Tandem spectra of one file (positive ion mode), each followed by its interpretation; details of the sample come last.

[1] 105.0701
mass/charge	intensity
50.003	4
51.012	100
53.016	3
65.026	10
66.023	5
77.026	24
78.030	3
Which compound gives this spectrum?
Tentative composition C8H9+. Some main peaks are unassigned, so the spectrum may be mixed. It comes off at 125 s.

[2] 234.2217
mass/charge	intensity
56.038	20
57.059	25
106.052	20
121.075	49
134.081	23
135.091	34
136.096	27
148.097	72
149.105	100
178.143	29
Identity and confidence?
Tentative composition C16H28N+. A better scan would help confirm this. Some main peaks are unassigned, so the spectrum may be mixed. It comes off at 128 s.

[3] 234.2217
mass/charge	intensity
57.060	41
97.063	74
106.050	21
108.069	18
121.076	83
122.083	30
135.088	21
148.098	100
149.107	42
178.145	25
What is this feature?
Tentative composition C16H28N+. A better scan would help confirm this. Some main peaks are unassigned, so the spectrum may be mixed. It comes off at 129 s.

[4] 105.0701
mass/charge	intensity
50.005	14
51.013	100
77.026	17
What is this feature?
Tentative composition C8H9+. Some main peaks are unassigned, so the spectrum may be mixed. It comes off at 130 s.

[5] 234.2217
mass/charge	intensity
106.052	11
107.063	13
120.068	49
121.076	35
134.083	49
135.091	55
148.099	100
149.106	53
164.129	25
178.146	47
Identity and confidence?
The ion is C16H28N+. A better scan would help confirm this. Some main peaks are unassigned, so the spectrum may be mixed. It comes off at 131 s.

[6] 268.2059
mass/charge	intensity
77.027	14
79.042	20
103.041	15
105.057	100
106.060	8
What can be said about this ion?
Tentative composition C19H26N+. A better scan would help confirm this. Confidence 0.73. It comes off at 132 s.

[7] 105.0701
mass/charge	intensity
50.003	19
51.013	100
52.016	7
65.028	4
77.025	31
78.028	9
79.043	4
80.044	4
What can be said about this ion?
Tentative composition C8H9+. Some main peaks are unassigned, so the spectrum may be mixed. It comes off at 134 s.

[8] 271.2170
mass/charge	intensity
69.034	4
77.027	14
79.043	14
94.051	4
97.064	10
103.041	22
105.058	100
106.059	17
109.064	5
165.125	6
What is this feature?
Formula candidates: C18H27N2+ (score 0.18, explains 39%). It comes off at 136 s.

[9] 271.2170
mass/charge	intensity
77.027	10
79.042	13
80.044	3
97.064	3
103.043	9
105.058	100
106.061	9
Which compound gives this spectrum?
Formula candidates: C18H27N2+ (score 0.35, explains 58%). It comes off at 138 s.

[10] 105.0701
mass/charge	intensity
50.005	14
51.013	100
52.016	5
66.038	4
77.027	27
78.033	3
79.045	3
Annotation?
Tentative composition C8H9+. Some main peaks are unassigned, so the spectrum may be mixed. It comes off at 138 s.

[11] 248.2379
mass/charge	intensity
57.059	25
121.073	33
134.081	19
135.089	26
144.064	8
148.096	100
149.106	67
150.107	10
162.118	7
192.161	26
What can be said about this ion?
Tentative composition C17H30N+. A better scan would help confirm this. Some main peaks are unassigned, so the spectrum may be mixed. It comes off at 139 s.

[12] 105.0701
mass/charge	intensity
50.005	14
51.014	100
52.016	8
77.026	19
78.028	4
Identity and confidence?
Tentative composition C8H9+. Some main peaks are unassigned, so the spectrum may be mixed. It comes off at 141 s.

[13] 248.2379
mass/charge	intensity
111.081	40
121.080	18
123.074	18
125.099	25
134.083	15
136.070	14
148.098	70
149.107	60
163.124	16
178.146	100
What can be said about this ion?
Tentative composition C17H30N+. A better scan would help confirm this. Some main peaks are unassigned, so the spectrum may be mixed. It comes off at 145 s.

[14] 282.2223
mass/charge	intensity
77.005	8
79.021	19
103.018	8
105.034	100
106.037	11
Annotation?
Tentative composition C20H28N+. A better scan would help confirm this. Some main peaks are unassigned, so the spectrum may be mixed. It comes off at 147 s.

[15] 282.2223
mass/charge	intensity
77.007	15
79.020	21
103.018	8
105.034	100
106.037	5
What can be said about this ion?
The ion is C20H28N+. A better scan would help confirm this. Some main peaks are unassigned, so the spectrum may be mixed. It comes off at 147 s.

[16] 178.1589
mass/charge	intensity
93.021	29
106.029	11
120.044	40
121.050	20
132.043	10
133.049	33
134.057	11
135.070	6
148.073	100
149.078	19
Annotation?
Tentative composition C12H20N+. Possibly formed in the source. Some main peaks are unassigned, so the spectrum may be mixed. It comes off at 147 s.

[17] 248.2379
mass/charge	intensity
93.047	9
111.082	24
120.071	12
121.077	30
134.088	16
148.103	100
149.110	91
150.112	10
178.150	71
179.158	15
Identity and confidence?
The ion is C17H30N+. A better scan would help confirm this. Some main peaks are unassigned, so the spectrum may be mixed. It comes off at 149 s.

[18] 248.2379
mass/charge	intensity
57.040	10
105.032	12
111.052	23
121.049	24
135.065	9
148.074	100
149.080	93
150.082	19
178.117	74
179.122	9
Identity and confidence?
The ion is C17H30N+. A better scan would help confirm this. Some main peaks are unassigned, so the spectrum may be mixed. It comes off at 149 s.

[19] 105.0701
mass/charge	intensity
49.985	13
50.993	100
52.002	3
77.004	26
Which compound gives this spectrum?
Tentative composition C8H9+. A better scan would help confirm this. Some main peaks are unassigned, so the spectrum may be mixed. It comes off at 149 s.

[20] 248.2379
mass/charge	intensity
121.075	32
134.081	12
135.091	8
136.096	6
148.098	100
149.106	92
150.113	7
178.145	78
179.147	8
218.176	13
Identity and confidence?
The ion is C17H30N+. A better scan would help confirm this. Some main peaks are unassigned, so the spectrum may be mixed. It comes off at 150 s.

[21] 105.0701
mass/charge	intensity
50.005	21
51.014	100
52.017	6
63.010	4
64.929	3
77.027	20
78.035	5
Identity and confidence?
Tentative composition C8H9+. Some main peaks are unassigned, so the spectrum may be mixed. It comes off at 157 s.

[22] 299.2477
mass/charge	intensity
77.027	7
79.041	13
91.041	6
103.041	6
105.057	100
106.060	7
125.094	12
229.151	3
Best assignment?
Formula candidates: C20H31N2+ (score 0.41, explains 50%); C17H35N2S+ (score 0.14, explains 56%). It comes off at 160 s.

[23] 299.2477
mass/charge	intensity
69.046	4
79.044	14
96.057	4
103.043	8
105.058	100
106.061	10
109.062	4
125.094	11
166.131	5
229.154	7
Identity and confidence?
Formula candidates: C20H31N2+ (score 0.31, explains 43%). It comes off at 160 s.

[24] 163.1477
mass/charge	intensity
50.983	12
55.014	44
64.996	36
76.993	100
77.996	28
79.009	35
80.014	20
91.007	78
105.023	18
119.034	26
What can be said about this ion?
Unknown. It comes off at 165 s.

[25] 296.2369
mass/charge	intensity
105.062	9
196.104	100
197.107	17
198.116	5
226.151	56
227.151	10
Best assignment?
Tentative composition C21H30N+. A better scan would help confirm this. Some main peaks are unassigned, so the spectrum may be mixed. It comes off at 168 s.

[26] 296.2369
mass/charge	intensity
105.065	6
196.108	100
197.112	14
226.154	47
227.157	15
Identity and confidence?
Tentative composition C21H30N+. A better scan would help confirm this. Some main peaks are unassigned, so the spectrum may be mixed. It comes off at 168 s.

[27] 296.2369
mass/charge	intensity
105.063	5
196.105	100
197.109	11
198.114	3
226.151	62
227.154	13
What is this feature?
Tentative composition C21H30N+. A better scan would help confirm this. Some main peaks are unassigned, so the spectrum may be mixed. It comes off at 168 s.

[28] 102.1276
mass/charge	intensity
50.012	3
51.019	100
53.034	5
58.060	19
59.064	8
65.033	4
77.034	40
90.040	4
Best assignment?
Tentative composition C6H16N+. Some main peaks are unassigned, so the spectrum may be mixed. It comes off at 174 s.

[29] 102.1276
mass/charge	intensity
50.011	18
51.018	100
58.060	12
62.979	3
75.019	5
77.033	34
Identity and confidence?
Tentative composition C6H16N+. Some main peaks are unassigned, so the spectrum may be mixed. It comes off at 174 s.

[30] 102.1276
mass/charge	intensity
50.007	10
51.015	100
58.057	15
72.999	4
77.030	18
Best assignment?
Tentative composition C6H16N+. Some main peaks are unassigned, so the spectrum may be mixed. It comes off at 175 s.

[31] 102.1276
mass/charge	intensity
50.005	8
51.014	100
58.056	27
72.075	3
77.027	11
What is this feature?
Tentative composition C6H16N+. Some main peaks are unassigned, so the spectrum may be mixed. It comes off at 175 s.

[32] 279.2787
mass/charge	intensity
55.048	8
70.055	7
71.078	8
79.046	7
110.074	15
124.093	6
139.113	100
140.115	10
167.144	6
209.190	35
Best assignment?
Unassigned. It comes off at 176 s.

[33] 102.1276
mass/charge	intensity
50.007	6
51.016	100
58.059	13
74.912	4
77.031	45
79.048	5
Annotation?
Tentative composition C6H16N+. Some main peaks are unassigned, so the spectrum may be mixed. It comes off at 176 s.

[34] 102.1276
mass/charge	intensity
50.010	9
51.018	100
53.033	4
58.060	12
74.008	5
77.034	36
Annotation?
Tentative composition C6H16N+. Some main peaks are unassigned, so the spectrum may be mixed. It comes off at 177 s.

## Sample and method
Species named by the depositors: Marine sponges, algae and tunicates
Study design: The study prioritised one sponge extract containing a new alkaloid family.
Preparation in this study: Ethanol extracts partitioned with n-BuOH, analysed by UPLC-QTOF-MS/MS (Agilent 6545); pure compounds run as authentic standards.
Extract: n-BuOH partition of EtOH extract
Method: UPLC-QTOF MS/MS, Agilent 6545
Material: marine sponge n-BuOH extract
Dataset: Marine Specimens Lab
MassIVE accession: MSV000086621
